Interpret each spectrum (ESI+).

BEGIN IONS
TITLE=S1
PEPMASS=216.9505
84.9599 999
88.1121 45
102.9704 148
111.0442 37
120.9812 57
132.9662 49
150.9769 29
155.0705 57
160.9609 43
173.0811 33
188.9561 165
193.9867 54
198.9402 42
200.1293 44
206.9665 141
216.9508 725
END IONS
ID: Likely inorganic or metal-containing ion. (p = 0.80).

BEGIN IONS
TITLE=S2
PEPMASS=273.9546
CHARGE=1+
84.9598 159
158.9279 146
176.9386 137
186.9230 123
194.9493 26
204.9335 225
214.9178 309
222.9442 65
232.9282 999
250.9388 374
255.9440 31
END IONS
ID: Likely inorganic or metal-containing ion. (p = 0.80).

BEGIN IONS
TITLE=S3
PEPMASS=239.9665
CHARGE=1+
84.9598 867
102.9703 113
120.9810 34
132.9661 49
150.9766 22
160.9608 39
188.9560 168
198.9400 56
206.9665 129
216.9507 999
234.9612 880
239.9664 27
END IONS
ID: Likely inorganic or metal-containing ion. (p = 0.80).

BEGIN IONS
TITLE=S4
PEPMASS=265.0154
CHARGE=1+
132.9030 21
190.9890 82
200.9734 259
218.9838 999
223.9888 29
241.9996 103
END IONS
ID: Likely metal adduct ion. (p = 0.66).

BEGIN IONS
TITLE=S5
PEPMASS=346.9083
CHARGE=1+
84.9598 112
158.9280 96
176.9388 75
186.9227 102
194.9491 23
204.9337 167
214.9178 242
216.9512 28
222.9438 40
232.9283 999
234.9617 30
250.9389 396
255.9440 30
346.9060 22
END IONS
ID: Likely inorganic or metal-containing ion. (p = 0.80).

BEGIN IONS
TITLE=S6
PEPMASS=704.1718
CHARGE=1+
139.0394 71 C7H7O3+
166.0499 197 C8H8NO3+
168.0659 26
178.0499 30
194.0455 70 C9H8NO4+
222.0396 75 C10H8NO5+
233.0562 28
261.0507 66 C12H9N2O5+
281.0443 29
287.0551 28
289.0707 29
299.0549 86 C16H11O6+
304.0818 64 C15H14NO6+
308.0554 33
312.0500 51 C16H10NO6+
314.0661 67 C16H12NO6+
316.0818 109 C16H14NO6+
325.0577 26
326.0665 114 C17H12NO6+
327.0495 62
341.0772 42 C17H13N2O6+
342.0607 64 C17H12NO7+
343.0927 27
352.0451 97 C18H10NO7+
353.0537 28
354.0597 34
369.0717 366 C18H13N2O7+
371.0867 32
397.0662 389 C19H13N2O8+
509.1189 36
519.1038 49 C26H19N2O10+ (loss of C8H11NO4)
536.1318 42 C26H22N3O10+ (loss of C8H8O4)
537.1146 237 C26H21N2O11+ (loss of C8H9NO3)
546.1149 49 C27H20N3O10+ (loss of C7H10O4)
564.1248 999 C27H22N3O11+ (loss of C7H8O3)
704.1732 136 C34H30N3O14+ (precursor)
END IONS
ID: Tentative composition C34H30N3O14+. (p = 0.58).

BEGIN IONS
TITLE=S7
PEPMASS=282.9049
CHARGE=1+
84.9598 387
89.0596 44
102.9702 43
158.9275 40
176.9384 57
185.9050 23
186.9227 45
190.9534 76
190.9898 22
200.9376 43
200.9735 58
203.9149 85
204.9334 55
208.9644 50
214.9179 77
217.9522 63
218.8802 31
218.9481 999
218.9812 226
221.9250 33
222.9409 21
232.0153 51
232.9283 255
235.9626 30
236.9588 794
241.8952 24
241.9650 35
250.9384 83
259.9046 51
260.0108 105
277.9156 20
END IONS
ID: Likely inorganic or metal-containing ion. (p = 0.80).

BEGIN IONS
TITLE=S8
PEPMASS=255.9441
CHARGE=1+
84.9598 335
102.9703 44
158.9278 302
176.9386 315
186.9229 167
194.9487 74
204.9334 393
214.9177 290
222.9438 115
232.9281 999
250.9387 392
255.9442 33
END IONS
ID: Likely inorganic or metal-containing ion. (p = 0.80).

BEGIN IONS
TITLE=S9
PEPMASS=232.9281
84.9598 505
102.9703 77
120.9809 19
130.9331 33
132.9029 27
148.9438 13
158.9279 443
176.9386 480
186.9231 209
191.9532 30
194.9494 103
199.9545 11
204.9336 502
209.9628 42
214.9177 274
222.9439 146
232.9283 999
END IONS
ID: Likely inorganic or metal-containing ion. (p = 0.80).

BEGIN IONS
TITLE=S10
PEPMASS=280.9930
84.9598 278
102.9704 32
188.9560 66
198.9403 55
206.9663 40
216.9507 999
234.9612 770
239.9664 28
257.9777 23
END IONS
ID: Likely inorganic or metal-containing ion. (p = 0.80).

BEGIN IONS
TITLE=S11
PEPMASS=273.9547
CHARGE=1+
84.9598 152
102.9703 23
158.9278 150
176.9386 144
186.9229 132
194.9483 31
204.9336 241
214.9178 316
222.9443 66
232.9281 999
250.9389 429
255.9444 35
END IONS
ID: Likely inorganic or metal-containing ion. (p = 0.80).

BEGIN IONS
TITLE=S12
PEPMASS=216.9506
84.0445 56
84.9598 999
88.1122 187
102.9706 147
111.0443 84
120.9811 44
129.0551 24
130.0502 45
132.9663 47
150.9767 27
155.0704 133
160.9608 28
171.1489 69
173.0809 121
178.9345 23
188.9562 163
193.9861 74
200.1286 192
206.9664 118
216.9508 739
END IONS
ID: Likely inorganic or metal-containing ion. A better scan would help confirm this. (p = 0.78).

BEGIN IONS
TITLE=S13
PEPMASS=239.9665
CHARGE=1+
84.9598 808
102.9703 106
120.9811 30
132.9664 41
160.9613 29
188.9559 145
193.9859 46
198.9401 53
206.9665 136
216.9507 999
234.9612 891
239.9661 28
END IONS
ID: Likely inorganic or metal-containing ion. (p = 0.80).

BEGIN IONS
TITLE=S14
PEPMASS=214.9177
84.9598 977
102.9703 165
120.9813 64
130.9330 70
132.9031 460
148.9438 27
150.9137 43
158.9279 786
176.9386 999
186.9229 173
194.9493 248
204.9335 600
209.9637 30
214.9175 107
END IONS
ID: Likely inorganic or metal-containing ion. (p = 0.80).

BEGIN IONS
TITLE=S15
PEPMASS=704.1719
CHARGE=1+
139.0391 27
166.0501 103 C8H8NO3+
168.0658 37
194.0452 104 C9H8NO4+
222.0397 131 C10H8NO5+
271.0608 42 C15H11O5+
281.0441 55 C16H9O5+
287.0543 25
289.0706 82 C15H13O6+
299.0551 234 C16H11O6+
316.0816 248 C16H14NO6+
326.0664 25
327.0498 168 C17H11O7+
344.0775 25
352.0445 21
369.0719 689 C18H13N2O7+
370.0828 29
371.0883 44 C18H15N2O7+
397.0668 999 C19H13N2O8+
398.0735 29
509.1208 104 C25H21N2O10+ (loss of C9H9NO4)
519.1046 44 C26H19N2O10+ (loss of C8H11NO4)
520.0906 21
537.1152 603 C26H21N2O11+ (loss of C8H9NO3)
564.1248 209 C27H22N3O11+ (loss of C7H8O3)
704.1741 42 C34H30N3O14+ (precursor)
END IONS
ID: Tentative composition C34H30N3O14+. (p = 0.77).

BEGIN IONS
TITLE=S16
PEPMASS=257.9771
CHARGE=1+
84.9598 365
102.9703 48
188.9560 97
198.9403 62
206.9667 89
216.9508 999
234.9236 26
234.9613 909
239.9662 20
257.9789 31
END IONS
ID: Likely inorganic or metal-containing ion. (p = 0.80).

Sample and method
Acquired on: Q Exactive
Preparation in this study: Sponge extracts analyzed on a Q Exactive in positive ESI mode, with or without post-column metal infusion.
Material: sponge extract
Method: positive mode, V/Ca/Mg infusion
Project: 06102022 QE pos-mode
Repository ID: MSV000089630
